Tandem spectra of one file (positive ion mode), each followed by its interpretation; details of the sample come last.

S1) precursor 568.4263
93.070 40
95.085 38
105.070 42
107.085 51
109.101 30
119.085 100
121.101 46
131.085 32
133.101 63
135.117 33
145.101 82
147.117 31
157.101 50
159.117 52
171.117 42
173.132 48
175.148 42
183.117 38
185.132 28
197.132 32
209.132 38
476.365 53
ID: Small ions: 173.132 C13H17+, 171.117 C13H15+, 159.117 C12H15+, 157.101 C12H13+, 147.117 C11H15+, 145.101 C11H13+, 135.117 C10H15+, 133.101 C10H13+, 131.085 C10H11+, 121.101 C9H13+, 119.085 C9H11+, 109.101 C8H13+, 107.085 C8H11+, 105.070 C8H9+, 95.085 C7H11+, 93.070 C7H9+. Ranked ion formulas (unconfirmed): C38H54N3O+ (score 0.27, explains 100%). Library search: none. Elutes at 6.0 min.

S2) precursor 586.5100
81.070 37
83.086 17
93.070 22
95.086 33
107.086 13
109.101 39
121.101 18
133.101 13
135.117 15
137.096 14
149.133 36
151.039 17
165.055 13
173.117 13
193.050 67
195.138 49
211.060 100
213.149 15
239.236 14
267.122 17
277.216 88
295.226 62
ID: Small ions: 149.133 C11H17+, 137.096 C9H13O+, 135.117 C10H15+, 133.101 C10H13+, 121.101 C9H13+, 109.101 C8H13+, 107.086 C8H11+, 95.086 C7H11+, 93.070 C7H9+, 83.086 C6H11+, 81.070 C6H9+. No formula scored well. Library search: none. Elutes at 6.0 min.

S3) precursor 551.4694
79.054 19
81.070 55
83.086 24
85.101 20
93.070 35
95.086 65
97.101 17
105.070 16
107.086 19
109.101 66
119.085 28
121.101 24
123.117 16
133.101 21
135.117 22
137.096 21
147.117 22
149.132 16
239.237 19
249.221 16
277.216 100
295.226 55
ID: Ion formula probably C34H63O5+. Estimated probability 0.68. Elutes at 6.1 min.
Annotated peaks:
- 295.226: C18H31O3+
- 277.216: C18H29O2+
- 249.221: C17H29O+
- 239.237: C16H31O+
- 149.132: C11H17+
- 147.117: C11H15+
- 137.096: C9H13O+
- 135.117: C10H15+
- 133.101: C10H13+
- 123.117: C9H15+
- 121.101: C9H13+
- 119.085: C9H11+
- 109.101: C8H13+
- 107.086: C8H11+
- 105.070: C8H9+
- 97.101: C7H13+
- 95.086: C7H11+
- 93.070: C7H9+
- 85.101: C6H13+
- 83.086: C6H11+
- 81.070: C6H9+
- 79.054: C6H7+

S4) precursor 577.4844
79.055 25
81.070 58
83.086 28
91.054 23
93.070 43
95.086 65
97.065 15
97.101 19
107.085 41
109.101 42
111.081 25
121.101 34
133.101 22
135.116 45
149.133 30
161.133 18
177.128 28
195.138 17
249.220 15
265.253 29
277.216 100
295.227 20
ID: Ion formula probably C36H65O5+. A better scan would help confirm this. Estimated probability 0.81. Elutes at 6.1 min.
Annotated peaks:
- 295.227: C18H31O3+
- 277.216: C18H29O2+
- 265.253: C18H33O+
- 249.220: C17H29O+
- 195.138: C12H19O2+
- 177.128: C12H17O+
- 161.133: C12H17+
- 149.133: C11H17+
- 135.116: C10H15+
- 133.101: C10H13+
- 121.101: C9H13+
- 111.081: C7H11O+
- 109.101: C8H13+
- 107.085: C8H11+
- 97.101: C7H13+
- 97.065: C6H9O+
- 95.086: C7H11+
- 93.070: C7H9+
- 91.054: C7H7+
- 83.086: C6H11+
- 81.070: C6H9+
- 79.055: C6H7+

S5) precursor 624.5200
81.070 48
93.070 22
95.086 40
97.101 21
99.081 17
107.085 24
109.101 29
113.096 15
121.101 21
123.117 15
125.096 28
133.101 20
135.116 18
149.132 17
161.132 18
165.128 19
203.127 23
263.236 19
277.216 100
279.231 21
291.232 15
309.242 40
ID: Likely formula C37H66O6 ([M+NH4]+, ion C37H70NO6+). Estimated probability 0.74. Elutes at 6.1 min.
Annotated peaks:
- 309.242: C19H33O3+
- 291.232: C19H31O2+
- 279.231: C18H31O2+
- 277.216: C18H29O2+
- 263.236: C18H31O+
- 203.127: C10H19O4+
- 165.128: C11H17O+
- 161.132: C12H17+
- 149.132: C11H17+
- 135.116: C10H15+
- 133.101: C10H13+
- 125.096: C8H13O+
- 123.117: C9H15+
- 121.101: C9H13+
- 113.096: C7H13O+
- 109.101: C8H13+
- 107.085: C8H11+
- 99.081: C6H11O+
- 97.101: C7H13+
- 95.086: C7H11+
- 93.070: C7H9+
- 81.070: C6H9+

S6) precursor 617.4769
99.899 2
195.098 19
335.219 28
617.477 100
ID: Ion formula probably C36H66NaO6+. A better scan would help confirm this. Estimated probability 0.86. Elutes at 6.2 min.
Annotated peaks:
- 617.477: C36H66NaO6+ (precursor)
- 335.219: C18H32NaO4+
- 195.098: C9H16NaO3+
Ranked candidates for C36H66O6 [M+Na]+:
- CCCCCCCCC=CCCCCCCCC(=O)OC1CC(=O)OC(CCCCC(C)CC(C)(O)CCC(C)O)C1 (in silico) 6%
- something else 94%

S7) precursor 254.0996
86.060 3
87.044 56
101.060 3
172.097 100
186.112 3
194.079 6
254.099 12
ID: [M+Na]+ of C10H17NO5; best candidate, uncertain: 2-[acetyl(2-acetyloxyethyl)amino]ethyl acetate, CC(=O)OCCN(CCOC(C)=O)C(C)=O. Class: Carboxylic acids and derivatives. Estimated probability 0.65. Elutes at 6.2 min.
Annotated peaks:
- 254.099: C10H17NNaO5+ (precursor)
- 194.079: C8H13NNaO3+
- 172.097: C8H14NO3+
- 87.044: C4H7O2+
Ranked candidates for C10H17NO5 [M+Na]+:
- 2-[acetyl(2-acetyloxyethyl)amino]ethyl acetate, CC(=O)OCCN(CCOC(C)=O)C(C)=O 65%
- something else 35%

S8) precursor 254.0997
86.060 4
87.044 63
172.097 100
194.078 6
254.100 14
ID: [M+Na]+ of C10H17NO5; best candidate, uncertain: 2-[acetyl(2-acetyloxyethyl)amino]ethyl acetate, CC(=O)OCCN(CCOC(C)=O)C(C)=O. Class: Carboxylic acids and derivatives. Estimated probability 0.65. Elutes at 6.3 min.
Annotated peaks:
- 254.100: C10H17NNaO5+ (precursor)
- 194.078: C8H13NNaO3+
- 172.097: C8H14NO3+
- 87.044: C4H7O2+
Ranked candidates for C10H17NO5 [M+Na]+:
- 2-[acetyl(2-acetyloxyethyl)amino]ethyl acetate, CC(=O)OCCN(CCOC(C)=O)C(C)=O 65%
- something else 35%

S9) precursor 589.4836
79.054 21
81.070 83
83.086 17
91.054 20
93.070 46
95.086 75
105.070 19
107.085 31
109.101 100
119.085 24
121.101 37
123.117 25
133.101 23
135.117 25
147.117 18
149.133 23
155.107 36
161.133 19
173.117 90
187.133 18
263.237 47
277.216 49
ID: Ranked ion formulas (unconfirmed): C37H65O5+ (score 0.63, explains 100%). If C37H65O5+: assigned ions: 277.216 C18H29O2+, 263.237 C18H31O+, 187.133 C10H19O3+, 173.117 C9H17O3+, 161.133 C12H17+, 155.107 C9H15O2+, 149.133 C11H17+, 147.117 C11H15+, 135.117 C10H15+, 133.101 C10H13+, 123.117 C9H15+, 121.101 C9H13+, 119.085 C9H11+, 109.101 C8H13+, 107.085 C8H11+, 105.070 C8H9+, 95.086 C7H11+, 93.070 C7H9+, 91.054 C7H7+, 83.086 C6H11+, 81.070 C6H9+, 79.054 C6H7+. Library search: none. Elutes at 6.3 min.

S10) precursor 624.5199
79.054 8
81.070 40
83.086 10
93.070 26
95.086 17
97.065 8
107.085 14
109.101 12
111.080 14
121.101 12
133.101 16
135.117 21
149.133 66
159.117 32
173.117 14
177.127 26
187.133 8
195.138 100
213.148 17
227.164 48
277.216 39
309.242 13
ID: Likely formula C37H66O6 ([M+NH4]+, ion C37H70NO6+). Estimated probability 0.80. Elutes at 6.3 min.
Annotated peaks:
- 309.242: C19H33O3+
- 277.216: C18H29O2+
- 227.164: C13H23O3+
- 213.148: C12H21O3+
- 195.138: C12H19O2+
- 187.133: C10H19O3+
- 177.127: C12H17O+
- 173.117: C9H17O3+
- 159.117: C12H15+
- 149.133: C11H17+
- 135.117: C10H15+
- 133.101: C10H13+
- 121.101: C9H13+
- 111.080: C7H11O+
- 109.101: C8H13+
- 107.085: C8H11+
- 97.065: C6H9O+
- 95.086: C7H11+
- 93.070: C7H9+
- 83.086: C6H11+
- 81.070: C6H9+
- 79.054: C6H7+

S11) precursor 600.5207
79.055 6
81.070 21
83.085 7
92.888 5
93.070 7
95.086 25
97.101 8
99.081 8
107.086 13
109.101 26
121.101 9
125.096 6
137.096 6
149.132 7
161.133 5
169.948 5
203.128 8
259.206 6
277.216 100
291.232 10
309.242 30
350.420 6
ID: Likely formula C35H66O6 ([M+NH4]+, ion C35H70NO6+). A better scan would help confirm this. Estimated probability 0.73. Elutes at 6.3 min.
Annotated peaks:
- 309.242: C19H33O3+
- 291.232: C19H31O2+
- 277.216: C18H29O2+
- 259.206: C18H27O+
- 203.128: C10H19O4+
- 161.133: C12H17+
- 149.132: C11H17+
- 137.096: C9H13O+
- 125.096: C8H13O+
- 121.101: C9H13+
- 109.101: C8H13+
- 107.086: C8H11+
- 99.081: C6H11O+
- 97.101: C7H13+
- 95.086: C7H11+
- 93.070: C7H9+
- 83.085: C6H11+
- 81.070: C6H9+
- 79.055: C6H7+

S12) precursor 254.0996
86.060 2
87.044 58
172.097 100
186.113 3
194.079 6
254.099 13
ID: [M+Na]+ of C10H17NO5; best candidate, uncertain: 2-[acetyl(2-acetyloxyethyl)amino]ethyl acetate, CC(=O)OCCN(CCOC(C)=O)C(C)=O. Class: Carboxylic acids and derivatives. Estimated probability 0.65. Elutes at 6.4 min.
Annotated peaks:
- 254.099: C10H17NNaO5+ (precursor)
- 194.079: C8H13NNaO3+
- 172.097: C8H14NO3+
- 87.044: C4H7O2+
Ranked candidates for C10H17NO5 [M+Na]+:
- 2-[acetyl(2-acetyloxyethyl)amino]ethyl acetate, CC(=O)OCCN(CCOC(C)=O)C(C)=O 65%
- something else 35%

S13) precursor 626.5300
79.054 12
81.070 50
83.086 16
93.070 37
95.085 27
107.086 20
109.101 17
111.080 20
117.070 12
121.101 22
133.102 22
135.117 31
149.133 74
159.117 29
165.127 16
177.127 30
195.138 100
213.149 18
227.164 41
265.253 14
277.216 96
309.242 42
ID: Small ions: 159.117 C12H15+, 149.133 C11H17+, 135.117 C10H15+, 133.102 C10H13+, 121.101 C9H13+, 117.070 C9H9+, 111.080 C7H11O+, 109.101 C8H13+, 107.086 C8H11+, 95.085 C7H11+, 93.070 C7H9+, 83.086 C6H11+, 81.070 C6H9+, 79.054 C6H7+. No formula scored well. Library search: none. Elutes at 6.4 min.

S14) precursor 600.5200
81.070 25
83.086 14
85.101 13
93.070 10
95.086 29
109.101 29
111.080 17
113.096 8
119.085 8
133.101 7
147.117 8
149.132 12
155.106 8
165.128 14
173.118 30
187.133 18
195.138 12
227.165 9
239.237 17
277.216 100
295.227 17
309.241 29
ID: Likely formula C35H66O6 ([M+NH4]+, ion C35H70NO6+). A better scan would help confirm this. Estimated probability 0.84. Elutes at 6.4 min.
Annotated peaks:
- 309.241: C19H33O3+
- 295.227: C18H31O3+
- 277.216: C18H29O2+
- 239.237: C16H31O+
- 227.165: C13H23O3+
- 195.138: C12H19O2+
- 187.133: C10H19O3+
- 173.118: C9H17O3+
- 165.128: C11H17O+
- 155.106: C9H15O2+
- 149.132: C11H17+
- 147.117: C11H15+
- 133.101: C10H13+
- 119.085: C9H11+
- 113.096: C7H13O+
- 111.080: C7H11O+
- 109.101: C8H13+
- 95.086: C7H11+
- 93.070: C7H9+
- 85.101: C6H13+
- 83.086: C6H11+
- 81.070: C6H9+

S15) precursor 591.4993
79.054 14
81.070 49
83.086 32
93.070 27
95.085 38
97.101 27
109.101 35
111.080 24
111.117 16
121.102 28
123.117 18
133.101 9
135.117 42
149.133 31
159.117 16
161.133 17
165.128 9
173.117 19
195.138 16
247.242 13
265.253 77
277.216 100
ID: Ion formula probably C37H67O5+. A better scan would help confirm this. Estimated probability 0.70. Elutes at 6.5 min.
Annotated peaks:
- 277.216: C18H29O2+
- 265.253: C18H33O+
- 247.242: C18H31+
- 195.138: C12H19O2+
- 173.117: C9H17O3+
- 165.128: C11H17O+
- 161.133: C12H17+
- 159.117: C12H15+
- 149.133: C11H17+
- 135.117: C10H15+
- 133.101: C10H13+
- 123.117: C9H15+
- 121.102: C9H13+
- 111.117: C8H15+
- 111.080: C7H11O+
- 109.101: C8H13+
- 97.101: C7H13+
- 95.085: C7H11+
- 93.070: C7H9+
- 83.086: C6H11+
- 81.070: C6H9+
- 79.054: C6H7+

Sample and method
Organism or sample type: Zea mays, Bacillus subtilis
MS platform: Q-Exactive
Preparation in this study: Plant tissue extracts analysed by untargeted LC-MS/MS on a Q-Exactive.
Material: seed
Time: time point T4
Project: Corn Time Laps II
